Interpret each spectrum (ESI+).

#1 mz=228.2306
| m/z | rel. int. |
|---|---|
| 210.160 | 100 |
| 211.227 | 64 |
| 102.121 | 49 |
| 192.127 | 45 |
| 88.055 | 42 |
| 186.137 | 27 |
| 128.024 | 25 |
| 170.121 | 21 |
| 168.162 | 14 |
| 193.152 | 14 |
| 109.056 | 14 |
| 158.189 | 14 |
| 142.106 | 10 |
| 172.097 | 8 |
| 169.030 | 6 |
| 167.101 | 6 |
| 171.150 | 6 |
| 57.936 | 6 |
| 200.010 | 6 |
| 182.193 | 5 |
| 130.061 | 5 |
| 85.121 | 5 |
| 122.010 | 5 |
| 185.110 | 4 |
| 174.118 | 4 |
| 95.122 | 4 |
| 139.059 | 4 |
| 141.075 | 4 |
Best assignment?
Best ion formula, uncertain: C14H30NO+. Some main peaks are unassigned, so the spectrum may be mixed. It comes off at 1766 s.

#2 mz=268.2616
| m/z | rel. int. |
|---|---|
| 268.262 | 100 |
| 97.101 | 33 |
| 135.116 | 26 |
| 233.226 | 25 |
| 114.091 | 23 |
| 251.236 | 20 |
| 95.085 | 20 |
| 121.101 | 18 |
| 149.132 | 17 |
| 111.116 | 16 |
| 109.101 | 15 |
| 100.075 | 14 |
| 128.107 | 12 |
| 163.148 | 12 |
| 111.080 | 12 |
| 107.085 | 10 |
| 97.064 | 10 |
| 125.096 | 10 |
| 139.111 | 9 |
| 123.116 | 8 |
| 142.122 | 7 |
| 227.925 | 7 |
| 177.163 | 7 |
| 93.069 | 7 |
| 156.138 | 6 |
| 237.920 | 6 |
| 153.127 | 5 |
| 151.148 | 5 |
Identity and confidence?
Probably FA 17:1 amide, C17H33NO, as [M+H]+. Confidence 0.80. It comes off at 1769 s.
Annotated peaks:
- 93.069 C7H9+
- 95.085 C7H11+
- 97.064 C6H9O+
- 97.101 C7H13+
- 100.075 C5H10NO+
- 107.085 C8H11+
- 109.101 C8H13+
- 111.080 C7H11O+
- 111.116 C8H15+
- 114.091 C6H12NO+
- 121.101 C9H13+
- 123.116 C9H15+
- 125.096 C8H13O+
- 128.107 C7H14NO+
- 135.116 C10H15+
- 139.111 C9H15O+
- 142.122 C8H16NO+
- 151.148 C11H19+
- 153.127 C10H17O+
- 156.138 C9H18NO+
- 233.226 C17H29+
- 251.236 C17H31O+
- 268.262 C17H34NO+ precursor

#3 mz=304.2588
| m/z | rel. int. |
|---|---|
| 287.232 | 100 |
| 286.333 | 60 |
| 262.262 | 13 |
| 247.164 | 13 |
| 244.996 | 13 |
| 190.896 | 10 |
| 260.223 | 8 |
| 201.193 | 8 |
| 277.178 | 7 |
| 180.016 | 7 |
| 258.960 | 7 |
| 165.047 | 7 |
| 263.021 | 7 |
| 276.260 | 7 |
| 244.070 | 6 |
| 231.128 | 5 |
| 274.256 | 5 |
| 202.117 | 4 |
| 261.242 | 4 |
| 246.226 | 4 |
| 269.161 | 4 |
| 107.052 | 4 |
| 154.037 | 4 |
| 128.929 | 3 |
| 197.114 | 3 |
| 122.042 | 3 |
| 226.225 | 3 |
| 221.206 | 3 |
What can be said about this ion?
The ion is C18H35NNaO+. Another ion of the same compound would help confirm this. It comes off at 1774 s.

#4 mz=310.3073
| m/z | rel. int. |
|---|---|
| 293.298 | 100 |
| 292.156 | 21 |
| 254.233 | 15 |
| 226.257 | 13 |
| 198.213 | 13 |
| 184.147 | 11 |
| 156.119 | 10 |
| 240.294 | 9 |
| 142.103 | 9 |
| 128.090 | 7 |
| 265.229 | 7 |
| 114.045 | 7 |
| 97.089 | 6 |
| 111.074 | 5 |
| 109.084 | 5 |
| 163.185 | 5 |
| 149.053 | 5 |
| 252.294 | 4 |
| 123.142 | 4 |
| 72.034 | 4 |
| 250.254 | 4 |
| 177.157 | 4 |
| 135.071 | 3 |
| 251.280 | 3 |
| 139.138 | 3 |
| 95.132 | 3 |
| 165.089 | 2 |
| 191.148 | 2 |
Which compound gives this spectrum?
Best ion formula, uncertain: C20H40NO+. This scan alone may not settle the call. Some main peaks are unassigned, so the spectrum may be mixed. It comes off at 1775 s.

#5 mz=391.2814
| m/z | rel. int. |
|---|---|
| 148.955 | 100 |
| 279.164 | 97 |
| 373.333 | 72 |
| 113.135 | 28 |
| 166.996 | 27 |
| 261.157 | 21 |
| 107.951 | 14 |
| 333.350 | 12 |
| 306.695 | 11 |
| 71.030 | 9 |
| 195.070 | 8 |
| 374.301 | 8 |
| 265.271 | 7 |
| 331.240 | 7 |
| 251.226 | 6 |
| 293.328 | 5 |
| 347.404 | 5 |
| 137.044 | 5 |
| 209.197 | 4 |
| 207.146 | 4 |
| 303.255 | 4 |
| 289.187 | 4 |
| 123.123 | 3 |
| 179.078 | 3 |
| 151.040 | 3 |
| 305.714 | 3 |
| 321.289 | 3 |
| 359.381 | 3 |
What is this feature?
Best ion formula, uncertain: C24H39O4+. Some main peaks are unassigned, so the spectrum may be mixed. It comes off at 1776 s.

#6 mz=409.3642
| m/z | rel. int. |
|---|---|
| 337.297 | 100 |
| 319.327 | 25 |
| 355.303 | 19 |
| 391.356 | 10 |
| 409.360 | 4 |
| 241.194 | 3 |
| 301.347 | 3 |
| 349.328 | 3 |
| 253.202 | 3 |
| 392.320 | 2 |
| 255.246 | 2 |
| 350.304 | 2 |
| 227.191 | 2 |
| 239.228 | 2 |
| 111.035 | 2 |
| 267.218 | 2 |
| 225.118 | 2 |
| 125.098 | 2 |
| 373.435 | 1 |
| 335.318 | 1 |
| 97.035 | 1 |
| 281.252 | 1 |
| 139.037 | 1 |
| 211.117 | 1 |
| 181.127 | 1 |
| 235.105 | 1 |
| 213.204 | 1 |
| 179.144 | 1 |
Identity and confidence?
The ion is C26H49O3+. This scan alone may not settle the call. Some main peaks are unassigned, so the spectrum may be mixed. It comes off at 1779 s.

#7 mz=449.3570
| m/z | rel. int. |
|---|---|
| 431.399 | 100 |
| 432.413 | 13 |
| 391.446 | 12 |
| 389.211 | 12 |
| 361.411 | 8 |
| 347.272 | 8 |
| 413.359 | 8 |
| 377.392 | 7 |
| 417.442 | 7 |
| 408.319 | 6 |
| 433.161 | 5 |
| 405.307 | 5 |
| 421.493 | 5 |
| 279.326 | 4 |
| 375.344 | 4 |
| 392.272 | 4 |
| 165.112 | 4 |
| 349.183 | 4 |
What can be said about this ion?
The ion is C26H50NaO4+. Another ion of the same compound would help confirm this. It comes off at 1780 s.

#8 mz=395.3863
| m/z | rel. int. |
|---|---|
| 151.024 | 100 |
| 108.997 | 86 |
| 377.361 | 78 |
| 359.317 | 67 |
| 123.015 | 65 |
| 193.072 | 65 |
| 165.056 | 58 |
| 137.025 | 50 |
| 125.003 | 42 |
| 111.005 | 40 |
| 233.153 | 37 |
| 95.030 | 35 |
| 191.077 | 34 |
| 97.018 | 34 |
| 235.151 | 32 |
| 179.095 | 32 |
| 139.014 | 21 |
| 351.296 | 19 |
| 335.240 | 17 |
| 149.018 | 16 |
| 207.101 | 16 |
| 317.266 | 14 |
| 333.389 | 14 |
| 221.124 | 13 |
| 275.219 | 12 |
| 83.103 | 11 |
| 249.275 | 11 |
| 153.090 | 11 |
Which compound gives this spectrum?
The ion is C26H51O2+. This scan alone may not settle the call. Some main peaks are unassigned, so the spectrum may be mixed. It comes off at 1783 s.

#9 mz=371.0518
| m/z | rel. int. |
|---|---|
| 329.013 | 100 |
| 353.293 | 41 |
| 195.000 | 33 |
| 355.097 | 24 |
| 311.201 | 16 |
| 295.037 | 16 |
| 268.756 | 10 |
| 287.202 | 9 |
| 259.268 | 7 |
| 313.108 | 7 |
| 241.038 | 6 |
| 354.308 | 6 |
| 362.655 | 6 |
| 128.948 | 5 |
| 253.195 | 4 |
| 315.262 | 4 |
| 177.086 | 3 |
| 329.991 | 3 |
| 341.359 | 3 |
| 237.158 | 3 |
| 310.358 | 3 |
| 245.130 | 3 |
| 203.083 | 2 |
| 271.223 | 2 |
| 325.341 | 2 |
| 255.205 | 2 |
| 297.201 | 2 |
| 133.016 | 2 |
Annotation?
Reads as metal adduct ion. This scan alone may not settle the call. Confidence 0.76. It comes off at 1785 s.

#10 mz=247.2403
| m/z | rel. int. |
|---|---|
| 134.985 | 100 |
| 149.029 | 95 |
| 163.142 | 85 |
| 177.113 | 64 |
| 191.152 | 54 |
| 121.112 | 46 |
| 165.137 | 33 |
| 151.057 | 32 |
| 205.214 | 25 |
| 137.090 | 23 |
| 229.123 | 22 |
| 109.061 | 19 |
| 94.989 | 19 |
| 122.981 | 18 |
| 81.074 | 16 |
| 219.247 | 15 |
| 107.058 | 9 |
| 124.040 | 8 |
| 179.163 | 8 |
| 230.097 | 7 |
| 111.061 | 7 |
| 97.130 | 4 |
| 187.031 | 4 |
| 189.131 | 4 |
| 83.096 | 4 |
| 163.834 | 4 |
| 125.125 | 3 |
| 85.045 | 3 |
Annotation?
The ion is C18H31+. This scan alone may not settle the call. Some main peaks are unassigned, so the spectrum may be mixed. It comes off at 1793 s.

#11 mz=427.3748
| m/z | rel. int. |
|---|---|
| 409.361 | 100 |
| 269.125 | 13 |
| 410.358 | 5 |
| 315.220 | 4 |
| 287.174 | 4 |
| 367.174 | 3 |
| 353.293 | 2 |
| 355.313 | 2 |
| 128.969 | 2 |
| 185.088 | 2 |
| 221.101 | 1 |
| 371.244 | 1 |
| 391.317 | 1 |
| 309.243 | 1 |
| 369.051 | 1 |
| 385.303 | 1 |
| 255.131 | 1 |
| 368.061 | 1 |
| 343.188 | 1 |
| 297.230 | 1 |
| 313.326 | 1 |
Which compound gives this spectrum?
The ion is C26H51O4+. This scan alone may not settle the call. It comes off at 1796 s.

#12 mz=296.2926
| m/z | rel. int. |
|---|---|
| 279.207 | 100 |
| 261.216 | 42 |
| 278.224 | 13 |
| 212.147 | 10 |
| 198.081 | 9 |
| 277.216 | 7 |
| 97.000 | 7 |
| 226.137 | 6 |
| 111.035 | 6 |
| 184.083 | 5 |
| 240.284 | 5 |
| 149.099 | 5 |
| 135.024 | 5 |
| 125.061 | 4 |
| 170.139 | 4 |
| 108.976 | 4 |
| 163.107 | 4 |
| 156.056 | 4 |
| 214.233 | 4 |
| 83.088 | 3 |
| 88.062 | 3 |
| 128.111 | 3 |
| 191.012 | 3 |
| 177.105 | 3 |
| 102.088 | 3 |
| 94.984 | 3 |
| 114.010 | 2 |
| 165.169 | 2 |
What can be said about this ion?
The ion is C19H38NO+. This scan alone may not settle the call. Some main peaks are unassigned, so the spectrum may be mixed. It comes off at 1797 s.

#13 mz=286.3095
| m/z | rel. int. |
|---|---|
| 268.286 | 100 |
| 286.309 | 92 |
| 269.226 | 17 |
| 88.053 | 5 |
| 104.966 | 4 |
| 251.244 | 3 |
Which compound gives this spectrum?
Best ion formula, uncertain: C18H40NO+. This scan alone may not settle the call. It comes off at 1801 s.

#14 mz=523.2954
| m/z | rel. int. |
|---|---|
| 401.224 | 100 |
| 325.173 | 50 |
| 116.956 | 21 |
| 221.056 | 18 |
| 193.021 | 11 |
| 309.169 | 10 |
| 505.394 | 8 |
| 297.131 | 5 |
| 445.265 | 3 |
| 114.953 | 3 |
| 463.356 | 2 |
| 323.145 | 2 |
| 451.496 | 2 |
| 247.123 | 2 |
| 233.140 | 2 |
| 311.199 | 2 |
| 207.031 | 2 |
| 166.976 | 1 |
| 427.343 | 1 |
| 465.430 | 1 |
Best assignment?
Ranked ion formulas (unconfirmed): C25H44N2NaO8+ (score 0.19, explains 69%). It comes off at 1809 s.

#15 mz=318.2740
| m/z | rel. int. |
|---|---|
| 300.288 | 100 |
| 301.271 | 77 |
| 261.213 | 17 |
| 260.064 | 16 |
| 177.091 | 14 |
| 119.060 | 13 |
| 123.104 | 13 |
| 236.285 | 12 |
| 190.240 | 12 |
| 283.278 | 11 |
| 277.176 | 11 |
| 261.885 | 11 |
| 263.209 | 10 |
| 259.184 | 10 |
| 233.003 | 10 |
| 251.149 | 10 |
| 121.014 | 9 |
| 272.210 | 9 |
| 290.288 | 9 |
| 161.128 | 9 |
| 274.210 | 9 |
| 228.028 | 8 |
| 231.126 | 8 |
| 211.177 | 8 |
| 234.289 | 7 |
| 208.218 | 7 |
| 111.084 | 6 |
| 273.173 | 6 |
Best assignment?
Best ion formula, uncertain: C19H37NNaO+. Another ion of the same compound would help confirm this. Some main peaks are unassigned, so the spectrum may be mixed. It comes off at 1810 s.

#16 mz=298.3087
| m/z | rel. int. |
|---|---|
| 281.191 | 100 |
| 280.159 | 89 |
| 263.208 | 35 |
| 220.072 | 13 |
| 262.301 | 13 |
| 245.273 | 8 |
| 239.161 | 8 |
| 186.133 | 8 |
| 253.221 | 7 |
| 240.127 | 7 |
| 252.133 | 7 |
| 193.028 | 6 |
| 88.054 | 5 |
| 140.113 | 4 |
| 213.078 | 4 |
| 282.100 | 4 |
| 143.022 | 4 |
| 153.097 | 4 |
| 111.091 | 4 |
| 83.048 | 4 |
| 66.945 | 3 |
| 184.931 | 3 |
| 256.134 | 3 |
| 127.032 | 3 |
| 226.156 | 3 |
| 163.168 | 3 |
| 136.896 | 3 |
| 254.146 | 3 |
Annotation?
Best ion formula, uncertain: C19H40NO+. Some main peaks are unassigned, so the spectrum may be mixed. It comes off at 1813 s.

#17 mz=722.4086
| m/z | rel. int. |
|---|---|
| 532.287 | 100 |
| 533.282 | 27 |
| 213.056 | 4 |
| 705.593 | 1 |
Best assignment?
[M+Na]+ of C42H57N3O6; best candidate, uncertain: Antioxidant TH-1790, Cc1cc(C(C)(C)C)c(O)c(C)c1Cn1c(=O)n(Cc2c(C)cc(C(C)(C)C)c(O)c2C)c(=O)n(Cc2c(C)cc(C(C)(C)C)c(O)c2C)c1=O. This scan alone may not settle the call. Confidence 0.53. It comes off at 1828 s.
Annotated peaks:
- 532.287 C30H41N2NaO5+•
- 533.282 C29H40N3NaO5+•
Possible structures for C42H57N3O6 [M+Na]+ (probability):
- 0.53 Antioxidant TH-1790, Cc1cc(C(C)(C)C)c(O)c(C)c1Cn1c(=O)n(Cc2c(C)cc(C(C)(C)C)c(O)c2C)c(=O)n(Cc2c(C)cc(C(C)(C)C)c(O)c2C)c1=O
- 0.03 CCc1cc(Cn2c(=O)n(Cc3cc(CC)c(O)c(C(C)(C)C)c3)c(=O)n(Cc3cc(CC)c(O)c(C(C)(C)C)c3)c2=O)cc(C(C)(C)C)c1O
- 0.03 CC(C)c1cc(Cn2c(=O)n(Cc3cc(C(C)C)c(O)c(C(C)C)c3)c(=O)n(Cc3cc(C(C)C)c(O)c(C(C)C)c3)c2=O)cc(C(C)C)c1O
- 0.41 other

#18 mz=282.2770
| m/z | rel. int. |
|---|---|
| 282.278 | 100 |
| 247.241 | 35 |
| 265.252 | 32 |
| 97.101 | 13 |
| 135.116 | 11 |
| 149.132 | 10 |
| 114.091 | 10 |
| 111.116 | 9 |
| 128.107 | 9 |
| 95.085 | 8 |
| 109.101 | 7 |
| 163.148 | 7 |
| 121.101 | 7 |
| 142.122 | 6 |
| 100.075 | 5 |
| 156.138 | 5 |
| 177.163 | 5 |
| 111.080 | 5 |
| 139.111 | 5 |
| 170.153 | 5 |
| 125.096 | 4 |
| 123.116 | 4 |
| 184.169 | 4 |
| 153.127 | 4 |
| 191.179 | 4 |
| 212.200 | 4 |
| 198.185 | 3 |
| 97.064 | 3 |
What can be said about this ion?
Tentatively the lipid FA 18:1 amide (C18H35NO, [M+H]+). Confidence 0.61. It comes off at 1831 s.
Annotated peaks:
- 95.085 C7H11+
- 97.064 C6H9O+
- 97.101 C7H13+
- 100.075 C5H10NO+
- 109.101 C8H13+
- 111.080 C7H11O+
- 111.116 C8H15+
- 114.091 C6H12NO+
- 121.101 C9H13+
- 123.116 C9H15+
- 125.096 C8H13O+
- 128.107 C7H14NO+
- 135.116 C10H15+
- 139.111 C9H15O+
- 142.122 C8H16NO+
- 149.132 C11H17+
- 153.127 C10H17O+
- 156.138 C9H18NO+
- 170.153 C10H20NO+
- 184.169 C11H22NO+
- 198.185 C12H24NO+
- 212.200 C13H26NO+
- 247.241 C18H31+
- 265.252 C18H33O+
- 282.278 C18H36NO+ precursor

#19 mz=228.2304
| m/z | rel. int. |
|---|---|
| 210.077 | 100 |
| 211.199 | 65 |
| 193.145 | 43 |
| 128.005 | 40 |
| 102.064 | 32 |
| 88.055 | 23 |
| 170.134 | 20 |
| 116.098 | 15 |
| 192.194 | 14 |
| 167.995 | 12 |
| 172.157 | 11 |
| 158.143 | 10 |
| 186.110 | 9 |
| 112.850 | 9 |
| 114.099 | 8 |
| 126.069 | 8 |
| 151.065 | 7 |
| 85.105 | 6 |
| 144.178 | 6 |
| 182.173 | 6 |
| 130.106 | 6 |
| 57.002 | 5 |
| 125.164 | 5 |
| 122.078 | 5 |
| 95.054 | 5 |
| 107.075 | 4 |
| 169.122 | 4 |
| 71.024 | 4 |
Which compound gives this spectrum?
Best ion formula, uncertain: C14H30NO+. This scan alone may not settle the call. Some main peaks are unassigned, so the spectrum may be mixed. It comes off at 1833 s.

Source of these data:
Organism: Homo sapiens
Instrument: LTQ Orbitrap Velos
Preparation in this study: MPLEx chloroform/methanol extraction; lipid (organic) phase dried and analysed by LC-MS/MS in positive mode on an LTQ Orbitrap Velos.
Material: Calu-3 2B4 cells
Time: 18 hours
Treatment: icMERS-CoV infection
Method: lipidomics, positive mode
Dataset: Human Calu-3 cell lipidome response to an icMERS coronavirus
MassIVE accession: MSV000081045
